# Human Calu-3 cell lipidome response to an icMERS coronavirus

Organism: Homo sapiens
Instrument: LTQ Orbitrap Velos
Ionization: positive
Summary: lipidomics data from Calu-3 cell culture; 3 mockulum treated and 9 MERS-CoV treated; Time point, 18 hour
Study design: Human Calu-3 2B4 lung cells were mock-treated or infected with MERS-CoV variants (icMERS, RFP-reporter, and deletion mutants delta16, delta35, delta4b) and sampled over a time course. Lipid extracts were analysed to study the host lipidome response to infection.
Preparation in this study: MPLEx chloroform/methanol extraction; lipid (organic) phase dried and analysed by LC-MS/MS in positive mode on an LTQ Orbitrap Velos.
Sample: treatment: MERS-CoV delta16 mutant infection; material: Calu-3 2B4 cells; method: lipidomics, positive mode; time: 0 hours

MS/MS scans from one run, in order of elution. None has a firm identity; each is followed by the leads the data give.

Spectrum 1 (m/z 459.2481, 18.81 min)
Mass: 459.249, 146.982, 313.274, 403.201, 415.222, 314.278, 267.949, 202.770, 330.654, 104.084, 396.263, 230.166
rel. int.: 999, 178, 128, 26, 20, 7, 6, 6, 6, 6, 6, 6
ann: precursor, C2H5NaO4P+, C19H37O3+, -, C19H37NaO6P+, -, -, -, -, -, -, -
Call: Tentatively C=COP(=O)(O)OCC(O)COC(=O)CCCCCCCCCCCCCCC or a related isomer (C21H41O7P, [M+Na]+). Confidence 0.50.
Structure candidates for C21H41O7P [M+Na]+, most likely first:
  C=COP(=O)(O)OCC(O)COC(=O)CCCCCCCCCCCCCCC: 0.25
  CCCCCCCCCCCCCCCC(=O)OCC(O)COP1(=O)OCCO1 (in silico): 0.10
  something else: 0.65

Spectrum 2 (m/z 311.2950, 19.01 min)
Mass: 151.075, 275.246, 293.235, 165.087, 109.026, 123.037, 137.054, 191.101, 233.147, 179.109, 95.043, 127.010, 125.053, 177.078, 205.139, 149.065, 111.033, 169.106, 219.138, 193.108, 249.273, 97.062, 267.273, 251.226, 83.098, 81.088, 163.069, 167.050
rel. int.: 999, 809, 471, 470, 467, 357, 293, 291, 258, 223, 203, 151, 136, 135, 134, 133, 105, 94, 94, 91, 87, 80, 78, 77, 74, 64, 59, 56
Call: Tentative composition C20H39O2+. Some main peaks are unassigned, so the spectrum may be mixed.

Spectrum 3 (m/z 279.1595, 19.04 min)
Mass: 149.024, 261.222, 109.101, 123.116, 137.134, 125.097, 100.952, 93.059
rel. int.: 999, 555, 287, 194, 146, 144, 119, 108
ann: C8H5O3+, -, C8H13+, C9H15+, -, -, -, -
Call: C16H23O4+; most likely C16H22O4 as [M+H]+. No structure assigned. A better scan would help confirm this. Confidence 0.79.
Structure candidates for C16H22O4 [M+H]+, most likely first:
  Dibutyl phthalate, CCCCOC(=O)c1ccccc1C(=O)OCCCC: 0.27
  Diisobutyl phthalate, CC(C)COC(=O)c1ccccc1C(=O)OCC(C)C: 0.04
  something else: 0.69

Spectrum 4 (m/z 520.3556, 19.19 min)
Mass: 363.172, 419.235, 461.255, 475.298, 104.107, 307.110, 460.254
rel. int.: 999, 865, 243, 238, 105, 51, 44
ann: C20H28O4P+, C24H36O4P+, -, C28H44O4P+, -, C16H20O4P+, -
Call: Tentatively bis(2,4-ditert-butylphenyl) ethyl phosphate, CCOP(=O)(Oc1ccc(C(C)(C)C)cc1C(C)(C)C)Oc1ccc(C(C)(C)C)cc1C(C)(C)C (C30H47O4P, [M+NH4]+). Confidence 0.62.
Structure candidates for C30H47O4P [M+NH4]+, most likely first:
  bis(2,4-ditert-butylphenyl) ethyl phosphate, CCOP(=O)(Oc1ccc(C(C)(C)C)cc1C(C)(C)C)Oc1ccc(C(C)(C)C)cc1C(C)(C)C: 0.62
  something else: 0.38

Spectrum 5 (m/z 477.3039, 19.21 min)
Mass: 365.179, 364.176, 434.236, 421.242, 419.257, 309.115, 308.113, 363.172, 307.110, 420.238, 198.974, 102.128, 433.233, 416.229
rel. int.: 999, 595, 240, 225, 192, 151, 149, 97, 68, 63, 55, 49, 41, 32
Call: Tentative composition C28H44O4P+. The selected precursor is its M+2 isotope peak.

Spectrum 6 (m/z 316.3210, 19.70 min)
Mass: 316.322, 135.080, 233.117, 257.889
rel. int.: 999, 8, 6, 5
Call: Tentative composition C19H42NO2+.

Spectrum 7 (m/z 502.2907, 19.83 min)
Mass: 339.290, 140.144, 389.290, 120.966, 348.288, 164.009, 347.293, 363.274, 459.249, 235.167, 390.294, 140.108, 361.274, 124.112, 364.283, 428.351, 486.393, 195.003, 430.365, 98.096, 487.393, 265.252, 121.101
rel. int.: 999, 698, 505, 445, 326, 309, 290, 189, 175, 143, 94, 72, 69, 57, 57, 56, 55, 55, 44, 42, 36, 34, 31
ann: C21H39O3+, C9H18N+, -, -, C20H39NNaO2+, C2H8NNaO4P+, C21H40NaO2+, -, C21H41NaO7P+, C13H24NaO2+, -, C8H14NO+, -, C8H14N+, C20H39NNaO3+, -, -, C3H9NaO6P+, -, C6H12N+, -, -, -
Call: C23H46NNaO7P+; most likely C23H46NO7P as [M+Na]+. No structure assigned. Confidence 1.00.

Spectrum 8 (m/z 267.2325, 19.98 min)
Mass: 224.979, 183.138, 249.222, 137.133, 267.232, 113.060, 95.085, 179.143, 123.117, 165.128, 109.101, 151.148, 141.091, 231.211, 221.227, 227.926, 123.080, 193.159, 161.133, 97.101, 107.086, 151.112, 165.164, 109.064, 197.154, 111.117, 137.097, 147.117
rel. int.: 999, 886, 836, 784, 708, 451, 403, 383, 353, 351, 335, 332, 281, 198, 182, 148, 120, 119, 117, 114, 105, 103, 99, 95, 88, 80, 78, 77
ann: -, C11H19O2+, C17H29O+, C10H17+, precursor, C6H9O2+, C7H11+, C12H19O+, C9H15+, C11H17O+, C8H13+, C11H19+, C8H13O2+, C17H27+, C16H29+, -, C8H11O+, C13H21O+, -, C7H13+, C8H11+, C10H15O+, C12H21+, C7H9O+, C12H21O2+, C8H15+, C9H13O+, -
Call: C17H31O2+; most likely C17H30O2 as [M+H]+. No structure assigned. Confidence 0.74.
Structure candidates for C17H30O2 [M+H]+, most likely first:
  4-dodecyl-2-methyl-2H-furan-5-one, CCCCCCCCCCCCC1=CC(C)OC1=O: 0.22
  Capensifuranone, CCCC(C)CC(C)CC(C)C1OC(=O)C(C)=C1C: 0.07
  2-heptyl-4-hexyl-2H-furan-5-one, CCCCCCCC1C=C(CCCCCC)C(=O)O1: 0.06
  something else: 0.65

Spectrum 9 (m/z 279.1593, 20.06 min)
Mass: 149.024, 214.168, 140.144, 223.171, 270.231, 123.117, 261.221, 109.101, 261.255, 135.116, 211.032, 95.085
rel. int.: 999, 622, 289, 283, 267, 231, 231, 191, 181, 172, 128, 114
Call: C16H23O4+; most likely C16H22O4 as [M+H]+. No structure assigned.

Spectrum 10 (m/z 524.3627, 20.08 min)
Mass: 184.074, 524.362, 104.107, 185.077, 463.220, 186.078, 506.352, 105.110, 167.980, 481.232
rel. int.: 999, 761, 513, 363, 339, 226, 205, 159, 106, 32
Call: Tentative composition C26H53NO7P+. The selected precursor is its M+2 isotope peak. Confidence 0.70.

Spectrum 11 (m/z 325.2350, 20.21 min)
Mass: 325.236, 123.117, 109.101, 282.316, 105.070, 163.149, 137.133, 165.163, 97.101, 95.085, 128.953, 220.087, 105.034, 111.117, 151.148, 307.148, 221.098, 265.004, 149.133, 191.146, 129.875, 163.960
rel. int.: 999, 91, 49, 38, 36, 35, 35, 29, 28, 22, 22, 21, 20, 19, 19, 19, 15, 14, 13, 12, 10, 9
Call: Low-mass fragments fit 165.163 C12H21+, 123.117 C9H15+, 111.117 C8H15+, 109.101 C8H13+, 105.070 C8H9+, 97.101 C7H13+, 95.085 C7H11+.

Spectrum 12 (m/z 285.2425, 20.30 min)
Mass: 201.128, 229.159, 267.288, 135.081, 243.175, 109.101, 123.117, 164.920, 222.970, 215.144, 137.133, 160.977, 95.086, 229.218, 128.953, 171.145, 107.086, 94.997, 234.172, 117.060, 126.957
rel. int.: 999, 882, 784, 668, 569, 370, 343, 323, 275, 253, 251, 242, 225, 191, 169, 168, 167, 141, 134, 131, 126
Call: Tentative composition C17H33O3+.

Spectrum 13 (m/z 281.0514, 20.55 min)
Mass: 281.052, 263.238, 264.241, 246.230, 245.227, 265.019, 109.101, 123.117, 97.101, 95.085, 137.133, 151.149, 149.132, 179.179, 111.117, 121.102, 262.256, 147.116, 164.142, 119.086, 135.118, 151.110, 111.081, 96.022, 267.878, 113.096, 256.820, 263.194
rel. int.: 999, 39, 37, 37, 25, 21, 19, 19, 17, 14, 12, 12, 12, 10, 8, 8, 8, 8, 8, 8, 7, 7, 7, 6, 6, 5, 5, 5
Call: No confident match or formula.

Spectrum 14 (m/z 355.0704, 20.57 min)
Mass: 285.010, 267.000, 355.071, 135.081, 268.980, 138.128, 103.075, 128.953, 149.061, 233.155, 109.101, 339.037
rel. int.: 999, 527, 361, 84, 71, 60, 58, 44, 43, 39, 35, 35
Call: Likely siloxane background ion. Confidence 0.95.

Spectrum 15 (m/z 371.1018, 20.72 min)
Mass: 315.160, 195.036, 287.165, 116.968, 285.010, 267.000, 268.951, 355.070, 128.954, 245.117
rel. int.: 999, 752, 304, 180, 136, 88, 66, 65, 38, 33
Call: Likely siloxane background ion. A better scan would help confirm this. Confidence 0.93.
